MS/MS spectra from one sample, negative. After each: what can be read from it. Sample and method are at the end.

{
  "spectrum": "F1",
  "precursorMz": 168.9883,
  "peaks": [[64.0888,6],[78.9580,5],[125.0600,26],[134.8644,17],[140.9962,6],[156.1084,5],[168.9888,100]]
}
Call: Likely inorganic or metal-containing ion. This scan alone may not settle the call. (p = 0.78). Retention time: 350 s. CE 30.

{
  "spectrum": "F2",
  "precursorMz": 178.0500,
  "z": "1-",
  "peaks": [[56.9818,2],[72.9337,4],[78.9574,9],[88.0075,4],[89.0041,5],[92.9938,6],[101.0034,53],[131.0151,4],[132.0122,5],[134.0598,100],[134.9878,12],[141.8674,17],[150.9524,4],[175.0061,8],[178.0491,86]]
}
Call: C9H8NO3-; most likely C9H9NO3 as [M-H]-. No structure assigned. (p = 0.79). Retention time: 359 s. CE 30.
Assigned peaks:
  134.0598 C8H8NO- loss of CO2
  178.0491 precursor
Ranked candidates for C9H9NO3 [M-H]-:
  4-Acetamidobenzoic acid, CC(=O)Nc1ccc(C(=O)O)cc1, p=0.12
  Hippuric acid, O=C(O)CNC(=O)c1ccccc1, p=0.05
  3-(3-amino-5-hydroxyphenyl)prop-2-enoic acid, Nc1cc(O)cc(C=CC(=O)O)c1, p=0.04
  not listed, p=0.79

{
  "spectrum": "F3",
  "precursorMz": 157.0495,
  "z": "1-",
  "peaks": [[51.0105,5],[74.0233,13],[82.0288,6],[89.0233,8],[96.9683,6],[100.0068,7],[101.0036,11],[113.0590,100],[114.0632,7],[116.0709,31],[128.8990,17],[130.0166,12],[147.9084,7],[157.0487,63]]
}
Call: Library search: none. Formula: undetermined. Mass differences fit CO2 to 113.0590. Retention time: 333 s. CE 30.

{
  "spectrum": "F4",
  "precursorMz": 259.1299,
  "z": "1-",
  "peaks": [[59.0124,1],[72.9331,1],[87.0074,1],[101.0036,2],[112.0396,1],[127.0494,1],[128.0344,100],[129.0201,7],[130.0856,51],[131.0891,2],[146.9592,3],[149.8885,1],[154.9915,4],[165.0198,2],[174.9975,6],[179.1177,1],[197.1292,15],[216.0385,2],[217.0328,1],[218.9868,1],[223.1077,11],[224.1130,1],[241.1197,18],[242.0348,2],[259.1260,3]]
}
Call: Tentative composition C11H19N2O5-. This spectrum alone may not be enough to confirm it. (p = 0.84). Retention time: 352 s. CE 30.
Assigned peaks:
  128.0344 C5H6NO3- loss of C6H13NO2
  130.0856 C6H12NO2- loss of C5H7NO3
  223.1077 C11H15N2O3- loss of 2 H2O
  259.1260 precursor

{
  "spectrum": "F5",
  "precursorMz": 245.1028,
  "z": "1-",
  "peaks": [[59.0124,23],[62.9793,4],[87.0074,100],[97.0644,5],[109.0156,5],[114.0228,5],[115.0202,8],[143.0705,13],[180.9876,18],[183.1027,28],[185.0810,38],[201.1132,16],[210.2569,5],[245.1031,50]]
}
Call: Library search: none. Ranked ion formulas (unconfirmed): C11H17O6- (38% of fragment height). The first would be C11H18O6 as [M-H]-. Under C11H17O6-: fragment formulas: 185.0810 C9H13O4-, 143.0705 C7H11O3-, 97.0644 C6H9O-, 87.0074 C3H3O3-, 59.0124 C2H3O2-. Mass differences fit C2H4O2 to 185.0810. Retention time: 320 s. CE 30.

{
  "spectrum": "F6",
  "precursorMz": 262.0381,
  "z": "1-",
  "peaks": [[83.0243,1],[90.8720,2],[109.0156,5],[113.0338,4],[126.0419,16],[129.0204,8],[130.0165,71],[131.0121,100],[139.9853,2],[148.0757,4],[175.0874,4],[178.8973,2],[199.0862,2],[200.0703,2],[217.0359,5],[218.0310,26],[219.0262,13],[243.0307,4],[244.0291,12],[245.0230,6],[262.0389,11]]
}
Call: Likely metal adduct ion. (p = 0.60). Retention time: 319 s. CE 30.

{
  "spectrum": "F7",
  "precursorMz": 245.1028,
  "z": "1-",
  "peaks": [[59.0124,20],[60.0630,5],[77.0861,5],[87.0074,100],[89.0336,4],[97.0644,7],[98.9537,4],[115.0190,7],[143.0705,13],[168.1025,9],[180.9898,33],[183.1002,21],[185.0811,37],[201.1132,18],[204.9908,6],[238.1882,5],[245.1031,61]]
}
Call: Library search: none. Formula: undetermined. Mass differences fit C2H4O2 to 185.0811. Retention time: 366 s. CE 30.

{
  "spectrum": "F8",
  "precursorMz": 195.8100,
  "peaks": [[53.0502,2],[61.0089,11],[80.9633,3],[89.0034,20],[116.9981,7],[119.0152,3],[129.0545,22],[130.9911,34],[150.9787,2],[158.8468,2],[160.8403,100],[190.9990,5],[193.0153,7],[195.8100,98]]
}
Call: Likely inorganic or metal-containing ion. (p = 0.80) The spectrum may be mixed. Retention time: 350 s. CE 30.

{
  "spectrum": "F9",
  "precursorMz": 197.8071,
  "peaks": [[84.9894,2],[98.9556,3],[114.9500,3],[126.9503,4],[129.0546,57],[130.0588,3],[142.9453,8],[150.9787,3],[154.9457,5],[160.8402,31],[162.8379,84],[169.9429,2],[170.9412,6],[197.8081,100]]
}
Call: Likely inorganic or metal-containing ion. (p = 0.80). Retention time: 348 s. CE 30.

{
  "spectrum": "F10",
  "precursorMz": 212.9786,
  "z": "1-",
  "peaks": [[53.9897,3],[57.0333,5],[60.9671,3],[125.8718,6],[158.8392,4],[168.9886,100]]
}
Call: Likely PFBA, O=C(O)C(F)(F)C(F)(F)C(F)(F)F (C4HF7O2, [M-H]-). This scan alone may not settle the call. (p = 0.89). Retention time: 337 s. CE 30.
Assigned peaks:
  168.9886 C3F7- loss of CO2
Ranked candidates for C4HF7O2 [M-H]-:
  PFBA, O=C(O)C(F)(F)C(F)(F)C(F)(F)F, p=0.89
  not listed, p=0.11

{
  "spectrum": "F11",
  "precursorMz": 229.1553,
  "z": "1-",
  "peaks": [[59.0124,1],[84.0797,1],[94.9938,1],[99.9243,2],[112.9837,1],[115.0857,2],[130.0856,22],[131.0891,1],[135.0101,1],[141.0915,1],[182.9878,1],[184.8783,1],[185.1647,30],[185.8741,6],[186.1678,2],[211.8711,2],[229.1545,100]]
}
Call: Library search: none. Ranked ion formulas (unconfirmed): C11H21N2O3- (42% of fragment height). The first would be C11H22N2O3 as [M-H]-. Under C11H21N2O3-: assigned ions: 185.1647 C10H21N2O-, 130.0856 C6H12NO2-. Mass differences fit CO2 to 185.1647. Retention time: 331 s. CE 30.

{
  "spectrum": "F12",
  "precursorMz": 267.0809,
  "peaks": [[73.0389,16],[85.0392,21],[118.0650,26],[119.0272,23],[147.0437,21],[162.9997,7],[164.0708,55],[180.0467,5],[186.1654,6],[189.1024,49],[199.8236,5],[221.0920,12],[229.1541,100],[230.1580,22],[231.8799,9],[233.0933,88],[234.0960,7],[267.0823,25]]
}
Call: The ion is C12H15N2O3S-. Retention time: 333 s. CE 30.

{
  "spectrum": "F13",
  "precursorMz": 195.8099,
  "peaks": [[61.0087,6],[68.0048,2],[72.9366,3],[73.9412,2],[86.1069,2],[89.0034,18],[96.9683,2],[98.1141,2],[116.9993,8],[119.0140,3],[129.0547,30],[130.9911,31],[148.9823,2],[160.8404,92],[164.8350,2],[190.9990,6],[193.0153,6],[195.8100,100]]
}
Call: Likely inorganic or metal-containing ion. (p = 0.80) The spectrum may be mixed. Retention time: 372 s. CE 30.

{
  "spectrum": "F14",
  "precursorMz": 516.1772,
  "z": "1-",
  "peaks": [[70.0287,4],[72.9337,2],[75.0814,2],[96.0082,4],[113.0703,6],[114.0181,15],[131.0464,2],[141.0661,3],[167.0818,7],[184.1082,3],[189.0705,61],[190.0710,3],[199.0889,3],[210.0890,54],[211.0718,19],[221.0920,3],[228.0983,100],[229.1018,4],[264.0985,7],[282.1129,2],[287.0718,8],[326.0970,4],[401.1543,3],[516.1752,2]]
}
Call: C20H30N5O9S-; most likely C20H31N5O9S as [M-H]-. No structure assigned. (p = 0.80). Retention time: 345 s. CE 30.
Assigned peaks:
  96.0082 C4H2NO2-
  113.0703 C5H9N2O-
  114.0181 C4H4NO3-
  167.0818 C8H11N2O2-
  228.0983 C11H16O5-•
  287.0718 C16H15O3S-
  516.1752 precursor
Ranked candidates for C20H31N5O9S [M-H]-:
  CSCCC(NC(C)=O)C(=O)NC(CC(=O)O)C(=O)N1CCCC1C(=O)NC(CC(N)=O)C(=O)O (in silico), p=0.14
  not listed, p=0.86

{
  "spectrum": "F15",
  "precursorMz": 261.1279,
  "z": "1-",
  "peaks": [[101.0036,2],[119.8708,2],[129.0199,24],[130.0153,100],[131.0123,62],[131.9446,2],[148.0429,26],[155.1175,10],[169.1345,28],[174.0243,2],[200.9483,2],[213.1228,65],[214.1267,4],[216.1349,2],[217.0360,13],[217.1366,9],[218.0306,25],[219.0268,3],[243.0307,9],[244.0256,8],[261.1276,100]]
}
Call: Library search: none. Formula: undetermined. Mass differences fit CH4S to 213.1228. Retention time: 332 s. CE 30.

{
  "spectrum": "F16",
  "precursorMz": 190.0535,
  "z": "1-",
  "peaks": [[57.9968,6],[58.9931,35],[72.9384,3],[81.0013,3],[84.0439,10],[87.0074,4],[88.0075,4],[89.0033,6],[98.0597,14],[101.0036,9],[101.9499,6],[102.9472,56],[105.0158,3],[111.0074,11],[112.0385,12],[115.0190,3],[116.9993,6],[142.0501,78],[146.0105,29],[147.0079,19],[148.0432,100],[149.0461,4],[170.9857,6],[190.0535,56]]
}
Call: [M-H]- of C7H13NO3S; best candidate, uncertain: N-acetyl-dl-methionine, CSCCC(NC(C)=O)C(=O)O. Class: Carboxylic acids and derivatives. (p = 0.51). Retention time: 320 s. CE 30.
Assigned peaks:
  84.0439 C4H6NO- loss of C3H6O2S
  98.0597 C5H8NO- loss of C2H4O2S
  111.0074 C5H3O3- loss of C2H9NS
  142.0501 C6H8NO3- loss of CH4S
  148.0432 C5H10NO2S- loss of C2H2O
  190.0535 precursor
Ranked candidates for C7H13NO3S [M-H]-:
  N-acetyl-dl-methionine, CSCCC(NC(C)=O)C(=O)O, p=0.51
  not listed, p=0.49

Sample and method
Organism or sample type: Homo sapiens
MS platform: Agilent 6545 QTOF
Preparation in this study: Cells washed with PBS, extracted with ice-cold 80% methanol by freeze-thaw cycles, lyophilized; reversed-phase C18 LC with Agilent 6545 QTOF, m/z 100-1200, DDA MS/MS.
Material: breast cancer cells
Genotype: KDM2B knockdown (shKDM2B)
Extract: 80% methanol
Strain: MDA-MB-231
Sample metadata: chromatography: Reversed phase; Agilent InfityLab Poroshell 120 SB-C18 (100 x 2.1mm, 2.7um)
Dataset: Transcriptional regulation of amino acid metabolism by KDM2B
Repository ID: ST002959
